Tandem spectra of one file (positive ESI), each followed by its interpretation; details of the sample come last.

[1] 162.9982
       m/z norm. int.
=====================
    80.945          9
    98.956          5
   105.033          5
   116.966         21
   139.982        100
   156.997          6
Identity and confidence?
Likely inorganic or metal-containing ion. Retention time: 2.0 min.

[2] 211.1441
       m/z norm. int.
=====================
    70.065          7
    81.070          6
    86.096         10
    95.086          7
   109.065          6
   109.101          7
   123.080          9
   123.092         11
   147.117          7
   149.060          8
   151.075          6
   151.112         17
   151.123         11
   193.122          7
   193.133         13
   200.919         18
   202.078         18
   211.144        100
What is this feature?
Ion formula probably C11H19N2O2+. Retention time: 2.0 min.
Annotated peaks: 211.144 C11H19N2O2+ (precursor) | 193.133 C11H17N2O+ (loss of H2O) | 151.123 C9H15N2+ (loss of C2H4O2) | 151.112 C10H15O+ (loss of CH4N2O) | 151.075 C9H11O2+ (loss of C2H8N2) | 109.101 C8H13+ (loss of C3H6N2O2) | 109.065 C7H9O+ (loss of C4H10N2O) | 95.086 C7H11+ (loss of C4H8N2O2) | 86.096 C5H12N+ (loss of C6H7NO2) | 81.070 C6H9+ (loss of C5H10N2O2) | 70.065 C4H8N+ (loss of C7H11NO2)

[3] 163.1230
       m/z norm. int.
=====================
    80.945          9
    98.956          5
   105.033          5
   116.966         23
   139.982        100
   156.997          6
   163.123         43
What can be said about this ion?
The ion is C10H15N2+. This ion alone may not settle the call. Some main peaks are unassigned, so the spectrum may be mixed. Retention time: 2.0 min.

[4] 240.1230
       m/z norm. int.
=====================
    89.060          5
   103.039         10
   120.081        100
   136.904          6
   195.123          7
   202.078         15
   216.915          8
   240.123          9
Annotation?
Ion C12H18NO4+, likely [M+H]+ of C12H17NO4; structure open. Retention time: 2.1 min.
Possible structures for C12H17NO4 [M+H]+ (probability): 2,3-dihydroxypropyl (2S)-2-amino-3-phenylpropanoate, NC(Cc1ccccc1)C(=O)OCC(O)CO 42% | NC(Cc1ccccc1)C(=O)OC(CO)CO (in silico) 4% | something else 54%
Annotated peaks: 240.123 C12H18NO4+ (precursor) | 120.081 C8H10N+ (loss of C4H8O4) | 103.039 C4H7O3+ (loss of C8H11NO) | 89.060 C4H9O2+ (loss of C8H9NO2)

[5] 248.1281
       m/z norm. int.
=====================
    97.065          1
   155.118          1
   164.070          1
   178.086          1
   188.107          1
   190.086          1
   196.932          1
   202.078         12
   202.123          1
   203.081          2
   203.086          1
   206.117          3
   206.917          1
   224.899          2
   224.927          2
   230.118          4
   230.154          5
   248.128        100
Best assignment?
Ion formula probably C14H18NO3+. Retention time: 2.1 min.

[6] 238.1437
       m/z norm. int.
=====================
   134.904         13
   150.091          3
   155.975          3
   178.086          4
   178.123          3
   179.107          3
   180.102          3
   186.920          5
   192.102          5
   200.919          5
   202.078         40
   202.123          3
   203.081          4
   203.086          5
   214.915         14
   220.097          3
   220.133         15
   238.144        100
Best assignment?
Ion formula probably C13H20NO3+. Retention time: 2.2 min.

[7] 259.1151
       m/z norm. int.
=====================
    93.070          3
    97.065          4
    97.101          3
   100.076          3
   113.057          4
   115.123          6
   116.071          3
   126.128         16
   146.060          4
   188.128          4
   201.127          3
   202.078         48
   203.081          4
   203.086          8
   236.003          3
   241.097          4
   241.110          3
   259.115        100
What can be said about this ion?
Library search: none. No confident formula. By mass alone: 116.071 C5H10NO2+, 100.076 C5H10NO+, 97.101 C7H13+, 97.065 C6H9O+, 93.070 C7H9+. Retention time: 2.2 min.

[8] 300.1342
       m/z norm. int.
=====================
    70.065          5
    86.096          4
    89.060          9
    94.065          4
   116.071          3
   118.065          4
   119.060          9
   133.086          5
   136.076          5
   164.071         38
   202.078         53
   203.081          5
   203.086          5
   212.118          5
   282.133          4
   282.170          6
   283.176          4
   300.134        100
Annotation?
Ion formula probably C16H18N3O3+. Retention time: 2.2 min.
Annotated peaks: 300.134 C16H18N3O3+ (precursor) | 212.118 C13H14N3+ (loss of C3H4O3) | 164.071 C9H10NO2+ (loss of C7H8N2O) | 136.076 C8H10NO+ (loss of C8H8N2O2) | 119.060 C7H7N2+ (loss of C9H11NO3) | 118.065 C8H8N+ (loss of C8H10N2O3) | 116.071 C5H10NO2+ (loss of C11H8N2O) | 94.065 C6H8N+ | 86.096 C5H12N+ | 70.065 C4H8N+

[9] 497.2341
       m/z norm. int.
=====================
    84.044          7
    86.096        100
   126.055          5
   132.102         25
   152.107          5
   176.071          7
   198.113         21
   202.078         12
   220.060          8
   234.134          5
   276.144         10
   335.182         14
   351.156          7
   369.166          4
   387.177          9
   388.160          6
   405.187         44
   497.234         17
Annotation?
Ion C20H37N2O12+, likely [M+H]+ of C20H36N2O12; structure open. Class: Organooxygen compounds. This scan alone may not settle the call. Retention time: 2.3 min.
Annotated peaks: 497.234 C20H37N2O12+ (precursor) | 405.187 C17H29N2O9+ (loss of C3H8O3) | 388.160 C17H26NO9+ (loss of C3H11NO3) | 387.177 C17H27N2O8+ (loss of C3H10O4) | 369.166 C17H25N2O7+ (loss of C3H12O5) | 351.156 C17H23N2O6+ (loss of C3H14O6) | 335.182 C14H27N2O7+ (loss of C6H10O5) | 276.144 C12H22NO6+ | 234.134 C10H20NO5+ | 220.060 C11H10NO4+ | 198.113 C10H16NO3+ | 176.071 C10H10NO2+ | 152.107 C9H14NO+ | 132.102 C6H14NO2+ | 126.055 C6H8NO2+ | 86.096 C5H12N+ | 84.044 C4H6NO+

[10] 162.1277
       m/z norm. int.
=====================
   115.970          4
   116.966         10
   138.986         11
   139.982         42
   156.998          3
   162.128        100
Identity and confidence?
Likely inorganic or metal-containing ion. Retention time: 2.3 min.

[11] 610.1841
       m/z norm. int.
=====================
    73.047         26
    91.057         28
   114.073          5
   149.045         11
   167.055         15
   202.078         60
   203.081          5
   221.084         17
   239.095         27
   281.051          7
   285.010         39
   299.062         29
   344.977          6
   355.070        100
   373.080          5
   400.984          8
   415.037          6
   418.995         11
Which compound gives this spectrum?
Likely siloxane background ion. Retention time: 2.3 min.

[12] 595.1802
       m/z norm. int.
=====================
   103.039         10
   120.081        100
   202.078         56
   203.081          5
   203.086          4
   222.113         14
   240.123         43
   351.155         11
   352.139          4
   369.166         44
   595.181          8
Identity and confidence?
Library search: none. No confident formula. By mass alone: 120.081 C8H10N+, 103.039 C4H7O3+. Possible markers: 120.081 (phenylalanine immonium). Retention time: 2.3 min.

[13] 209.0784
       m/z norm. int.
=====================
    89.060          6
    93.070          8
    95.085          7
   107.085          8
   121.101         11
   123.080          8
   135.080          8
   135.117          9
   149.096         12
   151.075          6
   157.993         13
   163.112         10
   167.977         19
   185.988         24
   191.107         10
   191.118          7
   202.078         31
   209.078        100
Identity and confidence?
The ion is C9H14NaO4+. This ion alone may not settle the call. Retention time: 2.4 min.

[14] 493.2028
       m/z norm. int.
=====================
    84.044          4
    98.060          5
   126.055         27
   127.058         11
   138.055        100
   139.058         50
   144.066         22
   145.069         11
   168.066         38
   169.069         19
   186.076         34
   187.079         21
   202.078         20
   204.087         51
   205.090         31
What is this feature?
Ion formula probably C20H33N2O12+. Class: Organooxygen compounds. Retention time: 2.4 min.
Annotated peaks: 204.087 C8H14NO5+ | 186.076 C8H12NO4+ | 168.066 C8H10NO3+ | 144.066 C6H10NO3+ | 138.055 C7H8NO2+ | 126.055 C6H8NO2+ | 98.060 C5H8NO+ | 84.044 C4H6NO+

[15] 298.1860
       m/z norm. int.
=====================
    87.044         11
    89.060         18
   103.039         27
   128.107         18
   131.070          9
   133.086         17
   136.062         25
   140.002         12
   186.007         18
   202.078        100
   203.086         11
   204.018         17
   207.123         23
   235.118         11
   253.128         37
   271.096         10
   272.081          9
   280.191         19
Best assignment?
The ion is C12H28NO7+. This scan alone may not settle the call. Retention time: 2.4 min.

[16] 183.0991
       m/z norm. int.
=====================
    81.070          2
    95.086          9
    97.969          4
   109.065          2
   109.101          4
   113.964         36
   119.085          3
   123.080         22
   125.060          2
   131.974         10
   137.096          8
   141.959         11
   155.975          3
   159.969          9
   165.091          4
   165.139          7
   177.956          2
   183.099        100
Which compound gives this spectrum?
The ion is C6H11N6O+. This scan alone may not settle the call. Retention time: 2.4 min.

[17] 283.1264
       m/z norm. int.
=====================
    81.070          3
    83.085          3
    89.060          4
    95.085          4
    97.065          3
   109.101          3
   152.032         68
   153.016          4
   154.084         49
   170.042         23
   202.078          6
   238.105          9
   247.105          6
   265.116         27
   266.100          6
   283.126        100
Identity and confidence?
[M+Na]+ of C11H20N2O5; a weak lead is gamma-Glutamylleucine, CC(C)CC(NC(=O)CCC(N)C(=O)O)C(=O)O or something close to it. Class: Carboxylic acids and derivatives. Retention time: 2.4 min.
Possible structures for C11H20N2O5 [M+Na]+ (probability): gamma-Glutamylleucine, CC(C)CC(NC(=O)CCC(N)C(=O)O)C(=O)O 14% | gamma-Glu-Ile, CCC(C)C(NC(=O)CCC(N)C(=O)O)C(=O)O 5% | something else 81%
Annotated peaks: 283.126 C11H20N2NaO5+ (precursor) | 266.100 C11H17NNaO5+ (loss of NH3) | 265.116 C11H18N2NaO4+ (loss of H2O) | 238.105 C10H17NNaO4+ (loss of CH3NO) | 170.042 C5H9NNaO4+ (loss of C6H11NO) | 154.084 C6H13NNaO2+ (loss of C5H7NO3) | 153.016 C5H6NaO4+ (loss of C6H14N2O) | 152.032 C5H7NNaO3+ (loss of C6H13NO2) | 109.101 C8H13+ (loss of C3H7N2NaO5) | 97.065 C6H9O+ (loss of C5H11N2NaO4) | 95.085 C7H11+ (loss of C4H9N2NaO5) | 89.060 C4H9O2+ (loss of C7H11N2NaO3) | 83.085 C6H11+ | 81.070 C6H9+

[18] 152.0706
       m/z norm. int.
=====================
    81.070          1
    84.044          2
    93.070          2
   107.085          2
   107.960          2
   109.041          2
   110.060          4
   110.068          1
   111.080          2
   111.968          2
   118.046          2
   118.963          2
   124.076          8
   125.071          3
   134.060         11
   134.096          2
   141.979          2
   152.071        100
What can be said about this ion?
Ion C8H10NO2+, likely [M+H]+ of C8H9NO2; structure open. Retention time: 2.4 min.
Annotated peaks: 152.071 C8H10NO2+ (precursor) | 134.060 C8H8NO+ (loss of H2O) | 124.076 C7H10NO+ (loss of CO) | 110.060 C6H8NO+ (loss of C2H2O) | 93.070 C7H9+ (loss of CHNO2) | 84.044 C4H6NO+ (loss of C4H4O) | 81.070 C6H9+ (loss of C2HNO2)

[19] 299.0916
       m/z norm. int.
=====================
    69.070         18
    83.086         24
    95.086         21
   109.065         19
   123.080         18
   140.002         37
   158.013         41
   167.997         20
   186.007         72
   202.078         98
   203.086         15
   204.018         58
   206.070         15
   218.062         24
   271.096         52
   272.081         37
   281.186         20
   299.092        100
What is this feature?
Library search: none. No confident formula. Neutral losses: HCN to 272.081, CO to 271.096. By mass alone: 109.065 C7H9O+, 95.086 C7H11+, 83.086 C6H11+, 69.070 C5H9+. Retention time: 2.4 min.

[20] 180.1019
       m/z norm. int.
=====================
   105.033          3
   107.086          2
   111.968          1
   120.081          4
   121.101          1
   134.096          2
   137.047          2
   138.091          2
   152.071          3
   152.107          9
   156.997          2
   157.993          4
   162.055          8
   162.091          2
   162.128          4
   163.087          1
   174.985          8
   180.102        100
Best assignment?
Ion C10H14NO2+, likely [M+H]+ of C10H13NO2; structure open. Retention time: 2.5 min.
Annotated peaks: 180.102 C10H14NO2+ (precursor) | 162.091 C10H12NO+ (loss of H2O) | 152.107 C9H14NO+ (loss of CO) | 152.071 C8H10NO2+ (loss of C2H4) | 138.091 C8H12NO+ (loss of C2H2O) | 137.047 C7H7NO2+• | 134.096 C9H12N+ (loss of CH2O2) | 120.081 C8H10N+ (loss of C2H4O2) | 107.086 C8H11+ (loss of C2H3NO2) | 105.033 C7H5O+ (loss of C3H9NO)

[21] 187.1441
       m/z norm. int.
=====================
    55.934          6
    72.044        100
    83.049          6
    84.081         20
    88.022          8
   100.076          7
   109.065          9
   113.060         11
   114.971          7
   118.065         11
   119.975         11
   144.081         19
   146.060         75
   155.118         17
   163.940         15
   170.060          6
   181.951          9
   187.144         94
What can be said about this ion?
Ion C9H19N2O2+, likely [M+H]+ of C9H18N2O2; structure open. This scan alone may not settle the call. Retention time: 2.5 min.
Annotated peaks: 187.144 C9H19N2O2+ (precursor) | 155.118 C8H15N2O+ (loss of CH4O) | 113.060 C6H9O2+ (loss of C3H10N2) | 109.065 C7H9O+ (loss of C2H10N2O) | 100.076 C5H10NO+ (loss of C4H9NO) | 84.081 C5H10N+ (loss of C4H9NO2) | 83.049 C5H7O+ (loss of C4H12N2O) | 72.044 C3H6NO+ (loss of C6H13NO)

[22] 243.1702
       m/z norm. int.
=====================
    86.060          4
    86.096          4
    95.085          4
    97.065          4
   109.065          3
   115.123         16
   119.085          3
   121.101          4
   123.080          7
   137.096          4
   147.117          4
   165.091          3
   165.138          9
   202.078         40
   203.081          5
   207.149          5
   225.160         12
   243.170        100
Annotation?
Ion C12H23N2O3+, likely [M+H]+ of C12H22N2O3; structure open. This scan alone may not settle the call. Retention time: 2.5 min.
Annotated peaks: 243.170 C12H23N2O3+ (precursor) | 225.160 C12H21N2O2+ (loss of H2O) | 207.149 C12H19N2O+ (loss of 2 H2O) | 165.138 C10H17N2+ (loss of C2H6O3) | 165.091 C10H13O2+ (loss of C2H10N2O) | 147.117 C11H15+ (loss of CH8N2O3) | 119.085 C9H11+ (loss of C3H12N2O3) | 115.123 C6H15N2+ (loss of C6H8O3) | 109.065 C7H9O+ (loss of C5H14N2O2) | 97.065 C6H9O+ (loss of C6H14N2O2) | 95.085 C7H11+ (loss of C5H12N2O3) | 86.096 C5H12N+ (loss of C7H11NO3) | 86.060 C4H8NO+ (loss of C8H15NO2)

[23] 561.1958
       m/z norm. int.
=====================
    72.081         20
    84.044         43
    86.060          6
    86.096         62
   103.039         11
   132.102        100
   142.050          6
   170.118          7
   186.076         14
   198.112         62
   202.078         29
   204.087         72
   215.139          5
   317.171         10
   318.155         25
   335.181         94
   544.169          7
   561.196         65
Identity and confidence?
Ion formula probably C20H37N2O14S+. Retention time: 2.5 min.
Annotated peaks: 561.196 C20H37N2O14S+ (precursor) | 544.169 C20H34NO14S+ (loss of NH3) | 335.181 C14H27N2O7+ | 318.155 C14H24NO7+ | 317.171 C14H25N2O6+ | 215.139 C10H19N2O3+ | 204.087 C8H14NO5+ | 198.112 C10H16NO3+ | 186.076 C8H12NO4+ | 170.118 C9H16NO2+ | 142.050 C6H8NO3+ | 132.102 C6H14NO2+ | 103.039 C4H7O3+ | 86.096 C5H12N+ | 86.060 C4H8NO+ | 84.044 C4H6NO+ | 72.081 C4H10N+

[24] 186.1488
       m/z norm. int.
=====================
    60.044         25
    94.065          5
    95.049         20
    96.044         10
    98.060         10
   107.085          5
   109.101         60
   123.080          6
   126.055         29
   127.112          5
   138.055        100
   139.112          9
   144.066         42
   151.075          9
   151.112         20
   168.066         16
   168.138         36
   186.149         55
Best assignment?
Ion C10H20NO2+, likely [M+H]+ of C10H19NO2; structure open. Retention time: 2.5 min.

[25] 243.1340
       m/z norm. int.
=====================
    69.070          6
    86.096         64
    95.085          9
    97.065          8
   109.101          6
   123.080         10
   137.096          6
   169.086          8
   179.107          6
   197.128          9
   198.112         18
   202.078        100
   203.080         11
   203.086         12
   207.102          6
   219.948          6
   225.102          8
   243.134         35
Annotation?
The ion is C11H19N2O4+. This ion alone may not settle the call. Retention time: 2.6 min.

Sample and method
Source given for the study: environmental samples
Material: algae extract
Extract: PPL solid-phase extraction
Method: laboratory 19
Data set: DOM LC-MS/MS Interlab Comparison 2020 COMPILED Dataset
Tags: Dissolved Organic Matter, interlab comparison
